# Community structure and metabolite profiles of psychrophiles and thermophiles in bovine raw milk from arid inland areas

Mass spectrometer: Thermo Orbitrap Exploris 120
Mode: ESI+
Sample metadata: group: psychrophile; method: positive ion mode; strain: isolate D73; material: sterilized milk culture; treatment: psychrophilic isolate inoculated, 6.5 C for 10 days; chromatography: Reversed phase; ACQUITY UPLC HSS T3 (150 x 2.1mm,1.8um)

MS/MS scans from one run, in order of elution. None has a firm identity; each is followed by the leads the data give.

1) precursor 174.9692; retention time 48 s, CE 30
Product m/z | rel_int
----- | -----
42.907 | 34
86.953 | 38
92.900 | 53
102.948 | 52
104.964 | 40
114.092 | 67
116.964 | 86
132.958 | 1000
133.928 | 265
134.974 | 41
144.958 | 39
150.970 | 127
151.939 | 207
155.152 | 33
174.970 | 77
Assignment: Likely inorganic or metal-containing ion. (p = 0.65)

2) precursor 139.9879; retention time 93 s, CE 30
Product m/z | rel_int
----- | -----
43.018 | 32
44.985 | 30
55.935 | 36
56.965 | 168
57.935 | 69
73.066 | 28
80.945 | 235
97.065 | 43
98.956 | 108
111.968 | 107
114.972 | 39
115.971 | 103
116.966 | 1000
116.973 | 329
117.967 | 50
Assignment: Likely inorganic or metal-containing ion. (p = 0.80) The spectrum may be mixed.

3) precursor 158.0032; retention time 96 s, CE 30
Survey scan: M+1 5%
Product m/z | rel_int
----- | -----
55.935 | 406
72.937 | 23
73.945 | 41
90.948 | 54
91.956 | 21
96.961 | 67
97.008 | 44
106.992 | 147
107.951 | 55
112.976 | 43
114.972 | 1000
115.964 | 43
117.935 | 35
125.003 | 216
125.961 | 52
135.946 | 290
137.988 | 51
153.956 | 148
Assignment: Likely inorganic or metal-containing ion. (p = 0.80)

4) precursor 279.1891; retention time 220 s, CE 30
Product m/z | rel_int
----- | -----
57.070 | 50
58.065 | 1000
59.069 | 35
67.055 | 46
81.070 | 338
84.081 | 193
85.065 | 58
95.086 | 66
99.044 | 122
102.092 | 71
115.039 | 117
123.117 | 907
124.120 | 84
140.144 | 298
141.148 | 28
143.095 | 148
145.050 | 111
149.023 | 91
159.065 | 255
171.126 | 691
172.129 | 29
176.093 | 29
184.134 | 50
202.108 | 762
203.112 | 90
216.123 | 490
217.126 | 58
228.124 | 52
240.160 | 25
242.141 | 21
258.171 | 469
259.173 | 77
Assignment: Fragments with one fitting formula: 140.144 C9H18N+, 123.117 C9H15+, 95.086 C7H11+, 84.081 C5H10N+, 81.070 C6H9+, 58.065 C3H8N+, 57.070 C4H9+. No confident formula. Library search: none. The spectrum may be mixed.

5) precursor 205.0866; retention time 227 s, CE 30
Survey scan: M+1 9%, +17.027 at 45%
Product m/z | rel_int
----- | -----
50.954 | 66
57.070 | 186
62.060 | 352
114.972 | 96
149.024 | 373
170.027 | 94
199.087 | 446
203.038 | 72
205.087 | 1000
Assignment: Ion formula C12H13O3+; adduct and structure open. This scan alone may not settle the call.

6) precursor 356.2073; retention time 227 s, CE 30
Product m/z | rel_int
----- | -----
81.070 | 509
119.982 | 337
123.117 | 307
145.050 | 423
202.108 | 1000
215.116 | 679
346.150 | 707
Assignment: Best ion formula, uncertain: C18H30NO6+. (p = 0.86).
Chance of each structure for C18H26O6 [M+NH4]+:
  0.30 Trimethylolpropane trimethacrylate, C=C(C)C(=O)OCC(CC)(COC(=O)C(=C)C)COC(=O)C(=C)C
  0.70 something else
Annotated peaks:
  202.108 C9H16NO4+ (loss of C9H14O2)
  145.050 C6H9O4+
  123.117 C9H15+
  81.070 C6H9+

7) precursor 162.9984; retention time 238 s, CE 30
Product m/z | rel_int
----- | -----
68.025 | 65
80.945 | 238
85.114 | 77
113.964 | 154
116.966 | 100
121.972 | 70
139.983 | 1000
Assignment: Likely inorganic or metal-containing ion. (p = 0.80)

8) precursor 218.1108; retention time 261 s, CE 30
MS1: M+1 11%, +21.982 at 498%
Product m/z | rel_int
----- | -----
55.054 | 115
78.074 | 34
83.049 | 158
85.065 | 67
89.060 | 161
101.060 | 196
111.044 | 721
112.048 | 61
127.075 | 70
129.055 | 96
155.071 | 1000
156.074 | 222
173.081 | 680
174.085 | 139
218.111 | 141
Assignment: Tentatively Lactone G (AA-DEG), O=C1CCCCC(=O)OCCOCCO1 (C10H16O5, [M+H]+). What was isolated is the M+1 isotope of that ion. (p = 0.58)

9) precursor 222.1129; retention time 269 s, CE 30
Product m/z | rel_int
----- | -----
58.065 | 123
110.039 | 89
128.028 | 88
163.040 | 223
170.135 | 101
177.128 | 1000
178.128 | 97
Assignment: Ion formula C12H16NO3+; adduct and structure open. This scan alone may not settle the call. The spectrum may be mixed.

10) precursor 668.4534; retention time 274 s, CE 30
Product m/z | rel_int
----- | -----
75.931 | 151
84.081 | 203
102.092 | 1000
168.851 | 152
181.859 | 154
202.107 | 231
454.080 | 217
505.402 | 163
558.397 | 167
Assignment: Fragments with one fitting formula: 102.092 C5H12NO+, 84.081 C5H10N+. No confident formula. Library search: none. The spectrum may be mixed.

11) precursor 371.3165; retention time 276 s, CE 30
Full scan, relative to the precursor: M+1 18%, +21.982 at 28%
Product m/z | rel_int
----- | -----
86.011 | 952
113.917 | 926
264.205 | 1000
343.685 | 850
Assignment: Best ion formula, uncertain: C22H43O4+. Much of the strong signal is not assigned to this ion.

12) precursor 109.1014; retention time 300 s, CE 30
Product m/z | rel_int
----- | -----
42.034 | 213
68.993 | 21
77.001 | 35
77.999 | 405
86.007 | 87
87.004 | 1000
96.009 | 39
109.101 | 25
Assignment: Ion formula C8H13+; adduct and structure open. May be an in-source fragment. Much of the strong signal is not assigned to this ion. The spectrum may be mixed.

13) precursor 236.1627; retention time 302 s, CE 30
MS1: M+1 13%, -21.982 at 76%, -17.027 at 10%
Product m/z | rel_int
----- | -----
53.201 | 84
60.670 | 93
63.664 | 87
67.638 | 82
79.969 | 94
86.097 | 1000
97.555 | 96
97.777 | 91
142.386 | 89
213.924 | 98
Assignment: Likely formula C12H23NO2 ([M+Na]+, ion C12H23NNaO2+). Another ion of the same compound would help confirm this. (p = 0.71).
Annotated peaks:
  86.097 C5H12N+ (loss of C7H11NaO2)

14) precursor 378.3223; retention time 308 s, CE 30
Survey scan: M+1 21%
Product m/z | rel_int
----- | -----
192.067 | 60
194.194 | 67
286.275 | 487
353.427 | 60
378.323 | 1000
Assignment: Best ion formula, uncertain: C20H44NO5+. (p = 0.66).
Annotated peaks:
  378.323 C20H44NO5+ precursor
  286.275 C17H36NO2+ (loss of C3H8O3)

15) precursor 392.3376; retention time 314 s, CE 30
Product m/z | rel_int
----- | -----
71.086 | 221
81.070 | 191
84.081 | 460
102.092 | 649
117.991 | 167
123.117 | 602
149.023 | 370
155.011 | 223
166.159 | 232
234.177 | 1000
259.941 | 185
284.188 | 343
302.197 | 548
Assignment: Fragments with one fitting formula: 166.159 C11H20N+, 149.023 C8H5O3+, 123.117 C9H15+, 102.092 C5H12NO+, 84.081 C5H10N+, 81.070 C6H9+, 71.086 C5H11+. No confident formula. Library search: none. The spectrum may be mixed.
